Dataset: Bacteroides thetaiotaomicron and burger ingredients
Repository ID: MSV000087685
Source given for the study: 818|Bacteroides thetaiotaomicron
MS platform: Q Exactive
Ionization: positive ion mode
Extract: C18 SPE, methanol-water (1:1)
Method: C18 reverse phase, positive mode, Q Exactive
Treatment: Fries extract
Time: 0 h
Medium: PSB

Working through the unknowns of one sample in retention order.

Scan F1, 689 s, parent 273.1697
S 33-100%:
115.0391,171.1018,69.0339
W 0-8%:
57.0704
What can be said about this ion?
[M+H]+ of C14H24O5; best candidate, uncertain: dibutyl oxolane-2,5-dicarboxylate, CCCCOC(=O)C1CCC(C(=O)OCCCC)O1.
Fragment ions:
  171.1018: C9H15O3+
  115.0391: C5H7O3+
  69.0339: C4H5O+
  57.0704: C4H9+
Candidates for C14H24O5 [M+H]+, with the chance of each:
  dibutyl oxolane-2,5-dicarboxylate, CCCCOC(=O)C1CCC(C(=O)OCCCC)O1, p=0.55
  bis(2-methylpropyl) oxolane-2,5-dicarboxylate, CC(C)COC(=O)C1CCC(C(=O)OCC(C)C)O1, p=0.06
  none of these, p=0.39

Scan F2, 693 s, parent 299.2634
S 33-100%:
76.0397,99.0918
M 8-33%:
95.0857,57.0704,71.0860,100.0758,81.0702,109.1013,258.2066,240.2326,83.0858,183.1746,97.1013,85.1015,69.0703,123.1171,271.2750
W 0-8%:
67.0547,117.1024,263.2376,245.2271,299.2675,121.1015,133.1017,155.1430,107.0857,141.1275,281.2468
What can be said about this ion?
By mass alone: 99.0918 C5H11N2+, 97.1013 C7H13+, 95.0857 C7H11+, 85.1015 C6H13+, 83.0858 C6H11+, 81.0702 C6H9+, 76.0397 C2H6NO2+, 71.0860 C5H11+, 69.0703 C5H9+, 67.0547 C5H7+, 57.0704 C4H9+.

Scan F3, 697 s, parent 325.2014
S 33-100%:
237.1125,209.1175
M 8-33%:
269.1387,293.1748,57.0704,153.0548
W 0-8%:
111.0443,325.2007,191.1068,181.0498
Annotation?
Ion C18H29O5+, likely [M+H]+ of C18H28O5; structure open.
Fragment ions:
  325.2007: C18H29O5+ (precursor)
  293.1748: C17H25O4+ (CH4O lost)
  269.1387: C14H21O5+ (C4H8 lost)
  237.1125: C13H17O4+ (C5H12O lost)
  209.1175: C12H17O3+
  191.1068: C12H15O2+
  181.0498: C9H9O4+
  153.0548: C8H9O3+
  111.0443: C6H7O2+
  57.0704: C4H9+

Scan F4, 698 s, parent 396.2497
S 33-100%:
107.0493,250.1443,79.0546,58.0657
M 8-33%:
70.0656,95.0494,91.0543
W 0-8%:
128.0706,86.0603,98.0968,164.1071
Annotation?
Candidate ion formulas, none certain: C20H34N3O5+ (95% of fragment height). The first would be C20H33N3O5 as [M+H]+. Under C20H34N3O5+: main product ions: 250.1443 C14H20NO3+, 164.1071 C10H14NO+, 128.0706 C6H10NO2+, 107.0493 C7H7O+, 98.0968 C6H12N+, 95.0494 C6H7O+, 91.0543 C7H7+, 86.0603 C4H8NO+, 79.0546 C6H7+, 70.0656 C4H8N+, 58.0657 C3H8N+.

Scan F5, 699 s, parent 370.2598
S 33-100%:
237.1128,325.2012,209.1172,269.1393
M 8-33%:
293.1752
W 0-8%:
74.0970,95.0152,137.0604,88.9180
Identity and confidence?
Ion formula probably C20H36NO5+.
Fragment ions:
  325.2012: C18H29O5+ (C2H7N lost)
  293.1752: C17H25O4+ (C3H11NO lost)
  269.1393: C14H21O5+
  209.1172: C12H17O3+
  137.0604: C8H9O2+

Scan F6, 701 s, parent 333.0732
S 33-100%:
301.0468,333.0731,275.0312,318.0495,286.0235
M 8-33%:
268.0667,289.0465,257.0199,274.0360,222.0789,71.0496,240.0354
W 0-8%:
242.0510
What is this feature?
Ion formula probably C16H17N2O2S2+.
Fragment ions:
  333.0731: C16H17N2O2S2+ (precursor)
  318.0495: C15H14N2O2S2+•
  301.0468: C15H13N2OS2+ (CH4O lost)
  289.0465: C14H13N2OS2+ (C2H4O lost)
  286.0235: C14H10N2OS2+•
  275.0312: C13H11N2OS2+ (C3H6O lost)
  274.0360: C14H12NOS2+ (C2H5NO lost)
  268.0667: C15H12N2OS+•
  257.0199: C13H9N2S2+ (C3H8O2 lost)
  222.0789: C14H10N2O+•
  71.0496: C4H7O+

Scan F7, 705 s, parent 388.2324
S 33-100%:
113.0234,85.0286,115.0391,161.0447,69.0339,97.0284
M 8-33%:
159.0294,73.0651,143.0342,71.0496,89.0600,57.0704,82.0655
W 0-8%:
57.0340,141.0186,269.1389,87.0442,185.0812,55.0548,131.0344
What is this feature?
Candidate ion formulas, none certain: C19H34NO7+ (100% of fragment height). Under C19H34NO7+: peaks explained: 269.1389 C14H21O5+, 185.0812 C9H13O4+, 161.0447 C6H9O5+, 159.0294 C6H7O5+, 143.0342 C6H7O4+, 141.0186 C6H5O4+, 131.0344 C5H7O4+, 115.0391 C5H7O3+, 113.0234 C5H5O3+, 97.0284 C5H5O2+, 89.0600 C4H9O2+, 87.0442 C4H7O2+, 85.0286 C4H5O2+, 73.0651 C4H9O+, 71.0496 C4H7O+, 69.0339 C4H5O+, 57.0704 C4H9+, 57.0340 C3H5O+, 55.0548 C4H7+.

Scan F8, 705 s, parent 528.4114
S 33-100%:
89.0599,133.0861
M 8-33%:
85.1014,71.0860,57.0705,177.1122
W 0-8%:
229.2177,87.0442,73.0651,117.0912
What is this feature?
[M+NH4]+ of C26H54O9; probably CCCCCCCCCCOCCOCCOCCOCCOCCOCCOCCOCCO or a near isomer. Likely class: Organooxygen compounds.
Fragment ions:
  177.1122: C8H17O4+
  133.0861: C6H13O3+
  117.0912: C6H13O2+
  89.0599: C4H9O2+
  87.0442: C4H7O2+
  85.1014: C6H13+
  73.0651: C4H9O+
  71.0860: C5H11+
  57.0705: C4H9+
Candidates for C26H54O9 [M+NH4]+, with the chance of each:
  CCCCCCCCCCOCCOCCOCCOCCOCCOCCOCCOCCO, p=0.71
  none of these, p=0.29
